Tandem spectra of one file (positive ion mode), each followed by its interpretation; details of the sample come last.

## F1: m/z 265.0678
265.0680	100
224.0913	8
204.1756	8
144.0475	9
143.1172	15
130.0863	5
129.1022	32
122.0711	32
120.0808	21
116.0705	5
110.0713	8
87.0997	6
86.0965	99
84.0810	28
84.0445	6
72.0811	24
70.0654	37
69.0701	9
By mass alone: 86.0965 C5H12N+, 84.0445 C4H6NO+, 69.0701 C5H9+. Formula: undetermined. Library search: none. Retention time: 86 s.

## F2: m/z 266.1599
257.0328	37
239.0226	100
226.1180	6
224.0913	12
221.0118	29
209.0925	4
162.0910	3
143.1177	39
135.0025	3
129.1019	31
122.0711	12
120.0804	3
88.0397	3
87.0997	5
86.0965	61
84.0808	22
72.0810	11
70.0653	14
Neutral losses: C6H12O6 to 86.0965. By mass alone: 86.0965 C5H12N+, 84.0808 C5H10N+, 72.0810 C4H10N+, 70.0653 C4H8N+. Formula: undetermined. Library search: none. Retention time: 80 s.

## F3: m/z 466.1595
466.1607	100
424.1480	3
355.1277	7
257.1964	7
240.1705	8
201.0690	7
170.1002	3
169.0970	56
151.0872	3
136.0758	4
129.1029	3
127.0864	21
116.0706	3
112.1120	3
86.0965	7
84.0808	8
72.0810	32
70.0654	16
By mass alone: 129.1029 C6H13N2O+, 116.0706 C5H10NO2+, 112.1120 C7H14N+, 86.0965 C5H12N+, 84.0808 C5H10N+, 72.0810 C4H10N+, 70.0654 C4H8N+. Ranked ion formulas (unconfirmed): C24H24N3O7+ (92% of fragment height). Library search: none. Retention time: 85 s.

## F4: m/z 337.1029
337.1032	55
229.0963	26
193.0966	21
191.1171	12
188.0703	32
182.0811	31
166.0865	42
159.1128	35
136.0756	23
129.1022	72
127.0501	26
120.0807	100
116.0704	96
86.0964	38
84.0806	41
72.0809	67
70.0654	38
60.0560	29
By mass alone: 120.0807 C8H10N+, 116.0704 C5H10NO2+, 86.0964 C5H12N+, 84.0806 C5H10N+, 72.0809 C4H10N+, 70.0654 C4H8N+. Ranked ion formulas (unconfirmed): C15H17N2O7+ (100% of fragment height). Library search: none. Retention time: 64 s.

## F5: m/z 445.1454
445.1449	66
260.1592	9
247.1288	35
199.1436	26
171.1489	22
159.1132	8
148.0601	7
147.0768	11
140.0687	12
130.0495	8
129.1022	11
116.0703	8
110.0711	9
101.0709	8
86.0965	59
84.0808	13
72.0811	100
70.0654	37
By mass alone: 130.0495 C5H8NO3+, 116.0703 C5H10NO2+, 101.0709 C4H9N2O+, 86.0965 C5H12N+, 84.0808 C5H10N+, 72.0811 C4H10N+, 70.0654 C4H8N+. Ranked ion formulas (unconfirmed): C19H21N6O7+ (93% of fragment height). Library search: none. Retention time: 85 s.

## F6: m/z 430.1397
217.1182	11	C9H17N2O4+
201.0865	3
185.1643	7	C10H21N2O+
163.0421	28	C6H11O3S+
145.0316	22	C6H9O2S+
143.1175	3
138.0548	9	C7H8NO2+
136.0616	100	C5H6N5+
129.1019	10	C6H13N2O+
128.0704	3
97.0284	12	C5H5O2+
86.0965	23	C5H12N+
84.0808	8	C5H10N+
84.0442	3
75.0264	4	C3H7S+
72.0810	20	C4H10N+
70.0654	18	C4H8N+
61.0110	18	C2H5S+
C16H24N5O7S+; most likely C16H23N5O7S as [M+H]+. No structure assigned. Class: 5'-deoxyribonucleosides. Retention time: 87 s.
Possible structures for C16H23N5O7S [M+H]+ (probability): CSCC1OC(n2cnc3c(NC4OC(CO)C(O)C4O)ncnc32)C(O)C1O (in silico) (0.20); other (0.80)

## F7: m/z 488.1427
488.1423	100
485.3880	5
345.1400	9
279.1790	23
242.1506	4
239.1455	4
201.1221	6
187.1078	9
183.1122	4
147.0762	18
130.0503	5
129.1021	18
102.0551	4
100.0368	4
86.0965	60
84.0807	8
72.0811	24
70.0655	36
By mass alone: 147.0762 C5H11N2O3+, 130.0503 C5H8NO3+, 102.0551 C4H8NO2+, 86.0965 C5H12N+, 84.0807 C5H10N+, 72.0811 C4H10N+, 70.0655 C4H8N+. Formula: undetermined. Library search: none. Retention time: 86 s.

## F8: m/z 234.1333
234.1331	30	precursor
216.1229	34	C10H18NO4+ (H2O lost)
210.9502	19
199.0963	12	C10H15O4+ (H2O + NH3 lost)
198.1130	34	C10H16NO3+ (2 H2O lost)
181.0855	10	C10H13O3+ (2 H2O + NH3 lost)
179.1054	24
162.1021	13
158.9279	10
113.9636	10
90.0550	70	C3H8NO2+ (C7H12O3 lost)
88.0215	13
86.0968	18	C5H12N+ (C5H8O5 lost)
84.9597	43
81.0701	10	C6H9+ (C4H11NO5 lost)
73.0845	10
72.0810	100	C4H10N+ (C6H10O5 lost)
57.0703	12	C4H9+ (C6H11NO5 lost)
Best ion formula, uncertain: C10H20NO5+. Retention time: 76 s.
Possible structures for C10H19NO5 [M+H]+ (probability): CC(O)C(C)(C)C(O)C(=O)NCCC(=O)O (0.36); other (0.64)

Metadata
Organism: Mus musculus
Acquired on: Q Exactive
Material: feces
Strain: C57BL/6N
Method: C18 UHPLC, Q Exactive, positive mode
Data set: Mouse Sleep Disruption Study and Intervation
